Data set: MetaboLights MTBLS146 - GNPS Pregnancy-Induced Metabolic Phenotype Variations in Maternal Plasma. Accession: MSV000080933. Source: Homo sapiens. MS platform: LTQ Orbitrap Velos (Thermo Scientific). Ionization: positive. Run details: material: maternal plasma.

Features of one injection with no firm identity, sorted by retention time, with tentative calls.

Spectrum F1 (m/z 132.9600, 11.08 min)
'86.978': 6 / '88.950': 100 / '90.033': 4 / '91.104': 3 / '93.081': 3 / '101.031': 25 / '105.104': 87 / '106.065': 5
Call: Reads as inorganic or metal-containing ion. A better scan would help confirm this. (p = 0.78)

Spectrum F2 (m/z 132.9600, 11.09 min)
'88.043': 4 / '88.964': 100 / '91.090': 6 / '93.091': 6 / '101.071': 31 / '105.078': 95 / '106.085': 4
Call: Reads as inorganic or metal-containing ion. A better scan would help confirm this. (p = 0.78)

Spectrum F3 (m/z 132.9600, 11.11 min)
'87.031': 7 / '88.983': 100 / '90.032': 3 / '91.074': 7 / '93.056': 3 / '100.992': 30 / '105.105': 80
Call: Reads as inorganic or metal-containing ion. A better scan would help confirm this. (p = 0.78)

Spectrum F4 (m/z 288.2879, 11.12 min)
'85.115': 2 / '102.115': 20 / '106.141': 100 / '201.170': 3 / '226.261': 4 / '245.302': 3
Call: Best ion formula, uncertain: C17H38NO2+. A better scan would help confirm this. Much of the strong signal is not assigned to this ion.

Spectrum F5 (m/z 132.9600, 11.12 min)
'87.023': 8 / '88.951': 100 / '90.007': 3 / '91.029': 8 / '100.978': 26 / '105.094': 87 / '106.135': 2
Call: Reads as inorganic or metal-containing ion. A better scan would help confirm this. (p = 0.78)

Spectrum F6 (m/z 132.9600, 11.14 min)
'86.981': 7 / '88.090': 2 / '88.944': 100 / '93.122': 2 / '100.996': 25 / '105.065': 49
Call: Reads as inorganic or metal-containing ion. A better scan would help confirm this. (p = 0.78)

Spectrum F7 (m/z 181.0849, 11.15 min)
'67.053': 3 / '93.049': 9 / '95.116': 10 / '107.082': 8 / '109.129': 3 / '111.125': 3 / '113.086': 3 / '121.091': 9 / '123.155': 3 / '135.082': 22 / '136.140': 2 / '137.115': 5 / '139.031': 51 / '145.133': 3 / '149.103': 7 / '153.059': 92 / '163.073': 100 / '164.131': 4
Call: Best ion formula, uncertain: C10H13O3+. A better scan would help confirm this. Much of the strong signal is not assigned to this ion.

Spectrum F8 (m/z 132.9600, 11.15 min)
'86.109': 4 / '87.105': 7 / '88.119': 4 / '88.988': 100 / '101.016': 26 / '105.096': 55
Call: Reads as inorganic or metal-containing ion. A better scan would help confirm this. (p = 0.78)

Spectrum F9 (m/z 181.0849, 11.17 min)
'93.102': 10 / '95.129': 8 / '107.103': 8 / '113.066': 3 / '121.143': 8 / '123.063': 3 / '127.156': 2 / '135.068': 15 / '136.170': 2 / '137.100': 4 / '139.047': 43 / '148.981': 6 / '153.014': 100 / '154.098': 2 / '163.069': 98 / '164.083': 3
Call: Best ion formula, uncertain: C10H13O3+. A better scan would help confirm this. Much of the strong signal is not assigned to this ion.

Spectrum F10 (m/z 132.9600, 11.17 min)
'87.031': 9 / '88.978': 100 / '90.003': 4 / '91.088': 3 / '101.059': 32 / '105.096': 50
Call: Reads as inorganic or metal-containing ion. A better scan would help confirm this. (p = 0.78)

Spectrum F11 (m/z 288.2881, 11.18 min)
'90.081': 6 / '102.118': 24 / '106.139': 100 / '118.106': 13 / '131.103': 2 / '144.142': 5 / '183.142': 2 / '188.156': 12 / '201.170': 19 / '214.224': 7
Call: Best ion formula, uncertain: C17H38NO2+. A better scan would help confirm this. Much of the strong signal is not assigned to this ion.

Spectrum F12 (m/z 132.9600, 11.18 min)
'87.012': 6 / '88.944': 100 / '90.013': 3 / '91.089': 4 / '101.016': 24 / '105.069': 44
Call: Reads as inorganic or metal-containing ion. A better scan would help confirm this. (p = 0.78)

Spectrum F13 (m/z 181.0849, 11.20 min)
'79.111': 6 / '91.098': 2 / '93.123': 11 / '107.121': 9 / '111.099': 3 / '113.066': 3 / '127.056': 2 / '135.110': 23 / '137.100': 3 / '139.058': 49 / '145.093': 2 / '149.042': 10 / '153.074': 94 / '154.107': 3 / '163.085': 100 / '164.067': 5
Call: Best ion formula, uncertain: C10H13O3+. A better scan would help confirm this. Much of the strong signal is not assigned to this ion.

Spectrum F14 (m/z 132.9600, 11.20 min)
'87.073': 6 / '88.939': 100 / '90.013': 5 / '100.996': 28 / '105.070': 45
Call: Reads as inorganic or metal-containing ion. A better scan would help confirm this. (p = 0.78)

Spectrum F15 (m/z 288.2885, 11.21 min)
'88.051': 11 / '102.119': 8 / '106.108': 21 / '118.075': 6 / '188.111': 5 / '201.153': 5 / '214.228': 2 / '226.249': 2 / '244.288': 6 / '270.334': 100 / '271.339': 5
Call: Best ion formula, uncertain: C17H38NO2+. A better scan would help confirm this. Much of the strong signal is not assigned to this ion.

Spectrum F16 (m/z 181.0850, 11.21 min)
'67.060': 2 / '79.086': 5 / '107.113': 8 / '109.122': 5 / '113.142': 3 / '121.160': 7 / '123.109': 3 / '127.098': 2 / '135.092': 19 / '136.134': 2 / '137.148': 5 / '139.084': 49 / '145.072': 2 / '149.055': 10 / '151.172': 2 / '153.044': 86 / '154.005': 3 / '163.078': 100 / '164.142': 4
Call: Best ion formula, uncertain: C10H13O3+. A better scan would help confirm this. Much of the strong signal is not assigned to this ion.

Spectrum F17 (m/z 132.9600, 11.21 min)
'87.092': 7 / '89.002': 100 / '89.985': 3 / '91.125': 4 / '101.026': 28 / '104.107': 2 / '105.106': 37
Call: Reads as inorganic or metal-containing ion. A better scan would help confirm this. (p = 0.78)

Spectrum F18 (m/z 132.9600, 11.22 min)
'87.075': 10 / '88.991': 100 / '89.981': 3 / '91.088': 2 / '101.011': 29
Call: Reads as inorganic or metal-containing ion. A better scan would help confirm this. (p = 0.78)

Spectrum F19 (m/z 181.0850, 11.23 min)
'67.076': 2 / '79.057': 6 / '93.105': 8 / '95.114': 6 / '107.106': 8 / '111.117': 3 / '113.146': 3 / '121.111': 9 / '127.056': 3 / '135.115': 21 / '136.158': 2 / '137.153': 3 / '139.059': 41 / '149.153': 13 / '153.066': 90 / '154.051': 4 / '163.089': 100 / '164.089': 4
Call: Best ion formula, uncertain: C10H13O3+. A better scan would help confirm this. Much of the strong signal is not assigned to this ion.
